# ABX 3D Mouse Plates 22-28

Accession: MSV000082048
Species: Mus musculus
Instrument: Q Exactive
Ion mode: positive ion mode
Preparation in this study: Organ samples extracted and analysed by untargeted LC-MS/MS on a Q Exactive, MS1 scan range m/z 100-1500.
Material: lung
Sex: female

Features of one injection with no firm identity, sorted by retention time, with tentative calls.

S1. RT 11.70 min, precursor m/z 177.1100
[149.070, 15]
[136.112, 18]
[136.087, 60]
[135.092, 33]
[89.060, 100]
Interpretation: Possibly a dimer of the ion at 89.060. Formula: undetermined. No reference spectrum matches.

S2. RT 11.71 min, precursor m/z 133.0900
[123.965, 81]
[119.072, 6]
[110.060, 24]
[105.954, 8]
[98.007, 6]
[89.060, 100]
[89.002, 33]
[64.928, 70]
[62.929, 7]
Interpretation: Formula: undetermined. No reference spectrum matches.

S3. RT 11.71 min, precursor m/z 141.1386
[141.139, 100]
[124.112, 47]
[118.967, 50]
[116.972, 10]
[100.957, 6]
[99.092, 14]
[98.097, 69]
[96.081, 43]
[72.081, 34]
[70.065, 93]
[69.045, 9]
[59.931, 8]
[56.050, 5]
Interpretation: Likely formula C8H16N2 ([M+H]+, ion C8H17N2+). Confidence 0.73.
Peak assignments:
- 56.050 C3H6N+ (loss of C5H11N)
- 69.045 C3H5N2+ (loss of C5H12)
- 70.065 C4H8N+ (loss of C4H9N)
- 72.081 C4H10N+ (loss of C4H7N)
- 96.081 C6H10N+ (loss of C2H7N)
- 98.097 C6H12N+ (loss of C2H5N)
- 99.092 C5H11N2+ (loss of C3H6)
- 124.112 C8H14N+ (loss of NH3)
- 141.139 precursor

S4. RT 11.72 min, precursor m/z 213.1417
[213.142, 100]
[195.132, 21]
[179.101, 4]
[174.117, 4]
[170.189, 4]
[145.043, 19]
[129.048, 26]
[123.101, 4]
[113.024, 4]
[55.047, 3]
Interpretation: Losses from the precursor: H2O to 195.132. Formula: undetermined. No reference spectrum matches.

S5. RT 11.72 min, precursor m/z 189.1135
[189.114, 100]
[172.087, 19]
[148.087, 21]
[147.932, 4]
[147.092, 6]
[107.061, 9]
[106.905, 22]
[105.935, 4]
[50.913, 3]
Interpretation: Composition C10H13N4+; not identified further. May be an in-source fragment. Confidence 1.00.
Peak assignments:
- 107.061 C6H7N2+ (loss of C4H6N2)
- 147.092 C9H11N2+ (loss of CH2N2)
- 148.087 C8H10N3+ (loss of C2H3N)
- 172.087 C10H10N3+ (loss of NH3)
- 189.114 precursor

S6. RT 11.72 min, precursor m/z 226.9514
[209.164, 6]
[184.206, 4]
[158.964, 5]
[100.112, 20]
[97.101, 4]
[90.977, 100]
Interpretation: Likely inorganic or metal-containing ion. Confidence 0.80.

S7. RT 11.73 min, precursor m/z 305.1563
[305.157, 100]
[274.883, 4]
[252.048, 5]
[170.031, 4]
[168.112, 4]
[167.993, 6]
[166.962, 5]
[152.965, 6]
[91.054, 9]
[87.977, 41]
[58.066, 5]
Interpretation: [M+Na]+ of C12H26O7; best candidate, uncertain: Hexaethylene glycol, OCCOCCOCCOCCOCCOCCO. This ion alone may not settle the call. Confidence 0.52.
Peak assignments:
- 91.054 C7H7+
- 305.157 precursor

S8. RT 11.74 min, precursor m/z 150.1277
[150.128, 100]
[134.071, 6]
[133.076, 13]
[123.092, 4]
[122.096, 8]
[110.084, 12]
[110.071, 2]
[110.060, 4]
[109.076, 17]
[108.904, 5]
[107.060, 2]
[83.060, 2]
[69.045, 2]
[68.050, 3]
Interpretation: Composition C10H16N+; not identified further.
